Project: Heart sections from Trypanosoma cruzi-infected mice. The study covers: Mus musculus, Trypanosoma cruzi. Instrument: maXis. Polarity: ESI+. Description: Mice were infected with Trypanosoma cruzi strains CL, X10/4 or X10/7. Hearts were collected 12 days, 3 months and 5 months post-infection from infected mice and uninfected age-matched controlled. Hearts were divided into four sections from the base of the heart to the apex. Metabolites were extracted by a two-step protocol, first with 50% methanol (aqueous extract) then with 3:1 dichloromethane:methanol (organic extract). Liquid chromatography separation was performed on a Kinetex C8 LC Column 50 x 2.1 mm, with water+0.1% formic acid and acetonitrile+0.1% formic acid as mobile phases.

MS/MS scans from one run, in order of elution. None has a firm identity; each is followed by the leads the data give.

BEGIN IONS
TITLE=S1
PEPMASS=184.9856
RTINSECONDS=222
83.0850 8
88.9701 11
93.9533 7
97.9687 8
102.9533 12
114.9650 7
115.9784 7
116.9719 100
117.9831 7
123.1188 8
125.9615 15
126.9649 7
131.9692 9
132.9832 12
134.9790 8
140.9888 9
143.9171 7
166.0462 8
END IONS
Reads as inorganic or metal-containing ion. A better scan would help confirm this.

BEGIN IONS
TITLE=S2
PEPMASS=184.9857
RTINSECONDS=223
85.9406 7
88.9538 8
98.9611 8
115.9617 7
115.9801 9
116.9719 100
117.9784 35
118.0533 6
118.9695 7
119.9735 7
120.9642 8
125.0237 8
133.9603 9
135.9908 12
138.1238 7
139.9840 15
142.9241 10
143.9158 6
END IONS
Reads as inorganic or metal-containing ion. A better scan would help confirm this.

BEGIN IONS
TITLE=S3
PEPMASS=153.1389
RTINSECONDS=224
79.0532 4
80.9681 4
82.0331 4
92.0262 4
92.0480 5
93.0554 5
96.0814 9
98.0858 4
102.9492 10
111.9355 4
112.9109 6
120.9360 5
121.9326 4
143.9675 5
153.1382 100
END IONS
Best ion formula, uncertain: C9H17N2+.

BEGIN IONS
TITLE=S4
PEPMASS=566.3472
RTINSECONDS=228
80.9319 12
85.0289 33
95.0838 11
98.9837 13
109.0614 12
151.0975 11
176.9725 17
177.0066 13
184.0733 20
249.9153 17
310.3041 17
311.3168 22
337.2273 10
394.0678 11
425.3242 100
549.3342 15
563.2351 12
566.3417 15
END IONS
Composition C27H53NO9P+; not identified further. Class: Glycerophospholipids. A better scan would help confirm this.
Fragment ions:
- 85.0289 C4H5O2+
- 98.9837 H4O4P+
- 151.0975 C6H15O4+
- 184.0733 C5H15NO4P+
- 425.3242 C25H45O5+
- 566.3417 C27H53NO9P+ (precursor)

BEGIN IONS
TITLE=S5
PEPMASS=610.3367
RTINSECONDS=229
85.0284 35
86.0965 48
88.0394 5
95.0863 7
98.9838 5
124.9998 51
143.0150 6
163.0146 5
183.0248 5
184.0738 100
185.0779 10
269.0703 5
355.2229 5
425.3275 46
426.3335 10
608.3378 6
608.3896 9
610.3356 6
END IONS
Tentatively the lipid PS 22:1;O (C28H52NO11P, [M+H]+).
Fragment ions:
- 85.0284 C4H5O2+
- 86.0965 C5H12N+
- 88.0394 C3H6NO2+
- 95.0863 C7H11+
- 98.9838 H4O4P+
- 124.9998 C2H6O4P+
- 163.0146 C5H8O4P+
- 184.0738 C5H15NO4P+
- 355.2229 C16H36O6P+
- 425.3275 C25H45O5+
- 610.3356 C28H53NO11P+ (precursor)

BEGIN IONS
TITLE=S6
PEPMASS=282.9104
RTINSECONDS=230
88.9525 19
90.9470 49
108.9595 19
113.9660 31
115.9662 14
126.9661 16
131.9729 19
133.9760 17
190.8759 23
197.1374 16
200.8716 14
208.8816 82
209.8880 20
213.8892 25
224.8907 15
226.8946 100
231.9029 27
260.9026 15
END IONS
Unassigned.

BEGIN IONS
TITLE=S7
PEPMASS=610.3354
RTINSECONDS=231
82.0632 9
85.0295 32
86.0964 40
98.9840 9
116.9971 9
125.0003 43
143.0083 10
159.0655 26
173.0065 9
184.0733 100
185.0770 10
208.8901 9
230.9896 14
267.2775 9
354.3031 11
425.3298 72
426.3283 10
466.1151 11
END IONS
Tentatively the lipid PS 22:1;O (C28H52NO11P, [M+H]+). A better scan would help confirm this.
Fragment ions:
- 85.0295 C4H5O2+
- 86.0964 C5H12N+
- 98.9840 H4O4P+
- 125.0003 C2H6O4P+
- 159.0655 C7H11O4+
- 173.0065 C6H5O6+
- 184.0733 C5H15NO4P+
- 230.9896 C4H8O9P+
- 354.3031 C21H40NO3+
- 425.3298 C25H45O5+

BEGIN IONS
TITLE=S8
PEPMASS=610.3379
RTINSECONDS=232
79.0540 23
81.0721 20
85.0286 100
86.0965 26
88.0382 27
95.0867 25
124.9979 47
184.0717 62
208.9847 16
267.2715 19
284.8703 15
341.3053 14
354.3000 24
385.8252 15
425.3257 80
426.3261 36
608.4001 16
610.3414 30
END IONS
Tentatively the lipid PS 22:1;O (C28H52NO11P, [M+H]+). A better scan would help confirm this.
Fragment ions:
- 79.0540 C6H7+
- 85.0286 C4H5O2+
- 86.0965 C5H12N+
- 88.0382 C3H6NO2+
- 95.0867 C7H11+
- 184.0717 C5H15NO4P+
- 208.9847 C5H6O7P+
- 341.3053 C21H41O3+
- 354.3000 C21H40NO3+
- 425.3257 C25H45O5+
- 610.3414 C28H53NO11P+ (precursor)

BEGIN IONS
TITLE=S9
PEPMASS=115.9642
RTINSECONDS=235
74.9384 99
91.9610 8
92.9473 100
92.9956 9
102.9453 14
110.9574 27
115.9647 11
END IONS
Reads as inorganic or metal-containing ion.

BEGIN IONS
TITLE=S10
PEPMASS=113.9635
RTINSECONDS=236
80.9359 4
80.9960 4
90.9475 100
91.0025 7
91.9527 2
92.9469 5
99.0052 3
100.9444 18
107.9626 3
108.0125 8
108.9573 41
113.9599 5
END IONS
Reads as inorganic or metal-containing ion.

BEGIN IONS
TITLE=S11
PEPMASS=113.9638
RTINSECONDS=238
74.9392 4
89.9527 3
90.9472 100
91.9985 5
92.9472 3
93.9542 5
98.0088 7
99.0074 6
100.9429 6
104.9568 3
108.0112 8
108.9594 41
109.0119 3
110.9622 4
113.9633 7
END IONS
Reads as inorganic or metal-containing ion.

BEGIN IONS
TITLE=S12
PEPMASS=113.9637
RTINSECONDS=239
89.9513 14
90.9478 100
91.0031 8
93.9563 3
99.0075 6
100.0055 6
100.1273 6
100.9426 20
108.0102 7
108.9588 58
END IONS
Reads as inorganic or metal-containing ion.

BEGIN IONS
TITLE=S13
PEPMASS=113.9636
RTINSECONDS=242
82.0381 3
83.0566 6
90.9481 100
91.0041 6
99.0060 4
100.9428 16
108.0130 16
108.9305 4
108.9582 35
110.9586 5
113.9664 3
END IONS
Reads as inorganic or metal-containing ion.

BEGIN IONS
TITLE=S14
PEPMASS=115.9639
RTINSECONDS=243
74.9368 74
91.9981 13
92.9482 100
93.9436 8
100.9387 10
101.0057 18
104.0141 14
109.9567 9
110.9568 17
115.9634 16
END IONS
Reads as inorganic or metal-containing ion.

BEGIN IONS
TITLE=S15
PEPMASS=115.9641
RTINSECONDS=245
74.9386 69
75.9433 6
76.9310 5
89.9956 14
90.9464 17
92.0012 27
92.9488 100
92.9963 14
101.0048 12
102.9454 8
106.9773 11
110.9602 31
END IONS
Reads as inorganic or metal-containing ion. A better scan would help confirm this.

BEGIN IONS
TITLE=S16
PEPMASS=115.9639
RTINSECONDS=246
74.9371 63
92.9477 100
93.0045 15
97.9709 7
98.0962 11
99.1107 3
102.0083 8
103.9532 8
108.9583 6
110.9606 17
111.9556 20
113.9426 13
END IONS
Reads as inorganic or metal-containing ion.

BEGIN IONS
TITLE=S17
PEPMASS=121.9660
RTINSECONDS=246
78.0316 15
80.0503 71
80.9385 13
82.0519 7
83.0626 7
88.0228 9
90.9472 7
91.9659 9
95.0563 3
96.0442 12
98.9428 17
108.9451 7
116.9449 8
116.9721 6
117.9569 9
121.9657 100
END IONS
Reads as inorganic or metal-containing ion. A better scan would help confirm this.

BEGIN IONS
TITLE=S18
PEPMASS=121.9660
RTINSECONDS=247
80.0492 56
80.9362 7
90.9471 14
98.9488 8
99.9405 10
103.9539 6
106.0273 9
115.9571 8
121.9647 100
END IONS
Reads as inorganic or metal-containing ion. A better scan would help confirm this.

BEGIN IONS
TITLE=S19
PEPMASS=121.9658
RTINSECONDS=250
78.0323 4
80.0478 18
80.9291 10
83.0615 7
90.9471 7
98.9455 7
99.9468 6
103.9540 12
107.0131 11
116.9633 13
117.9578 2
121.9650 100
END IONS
Reads as inorganic or metal-containing ion. A better scan would help confirm this.

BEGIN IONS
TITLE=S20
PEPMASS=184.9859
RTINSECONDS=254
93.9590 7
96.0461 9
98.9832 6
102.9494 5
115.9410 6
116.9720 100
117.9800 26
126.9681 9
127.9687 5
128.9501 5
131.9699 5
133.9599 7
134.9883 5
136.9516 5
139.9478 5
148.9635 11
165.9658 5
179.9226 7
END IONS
Reads as inorganic or metal-containing ion. A better scan would help confirm this.

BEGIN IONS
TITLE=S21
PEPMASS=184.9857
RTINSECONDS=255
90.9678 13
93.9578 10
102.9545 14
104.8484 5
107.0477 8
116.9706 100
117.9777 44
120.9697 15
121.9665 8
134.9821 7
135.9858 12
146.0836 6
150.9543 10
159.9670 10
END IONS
Reads as inorganic or metal-containing ion. A better scan would help confirm this.

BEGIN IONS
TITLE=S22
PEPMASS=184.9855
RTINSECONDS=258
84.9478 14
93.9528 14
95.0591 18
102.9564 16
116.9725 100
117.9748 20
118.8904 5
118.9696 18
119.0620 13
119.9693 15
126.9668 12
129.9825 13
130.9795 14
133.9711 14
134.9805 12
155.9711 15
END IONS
Reads as inorganic or metal-containing ion. A better scan would help confirm this.

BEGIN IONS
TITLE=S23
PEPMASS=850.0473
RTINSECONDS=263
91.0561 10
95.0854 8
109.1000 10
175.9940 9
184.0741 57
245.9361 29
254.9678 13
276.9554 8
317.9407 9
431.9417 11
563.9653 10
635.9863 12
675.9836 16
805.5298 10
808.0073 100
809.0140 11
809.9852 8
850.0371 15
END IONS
Unassigned.

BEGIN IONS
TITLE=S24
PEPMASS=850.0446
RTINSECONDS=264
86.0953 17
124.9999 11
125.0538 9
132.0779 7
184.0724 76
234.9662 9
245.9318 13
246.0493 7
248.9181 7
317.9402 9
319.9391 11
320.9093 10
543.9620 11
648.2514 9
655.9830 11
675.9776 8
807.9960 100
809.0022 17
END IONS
Precursor loses C3H6 to 807.9960.

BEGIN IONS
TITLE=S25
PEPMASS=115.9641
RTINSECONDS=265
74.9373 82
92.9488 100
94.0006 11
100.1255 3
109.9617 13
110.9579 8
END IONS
Reads as inorganic or metal-containing ion.
